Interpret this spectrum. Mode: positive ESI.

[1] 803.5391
147.912,6%
151.096,8% (C6H15O4+)
209.128,9%
213.157,8%
256.969,6%
289.094,7% (C12H17O8+)
292.225,6%
299.257,6% (C18H35O3+)
301.136,28%
301.163,10%
303.145,6%
309.134,6%
312.171,6%
319.174,6%
324.047,6%
332.260,7%
351.245,6%
353.264,6% (C19H38NaO4+)
365.126,6%
371.275,6%
391.285,6%
405.284,6% (C21H41O7+)
411.756,6%
413.183,6%
413.264,100%
414.272,31%
417.044,6%
427.078,6%
443.161,6%
463.350,7% (C30H48NaO2+)
473.155,8%
551.339,7%
564.504,7%
698.536,6%
726.073,6%
736.949,6%
Assignment: Best ion formula, uncertain: C48H76NaO8+. RT = 904 s

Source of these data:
Acquired on: maXis
Study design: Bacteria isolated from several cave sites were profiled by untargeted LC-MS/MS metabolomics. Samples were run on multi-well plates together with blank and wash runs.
Run type: blank
Project: Cave Bacteria Metabolic Profiling
MassIVE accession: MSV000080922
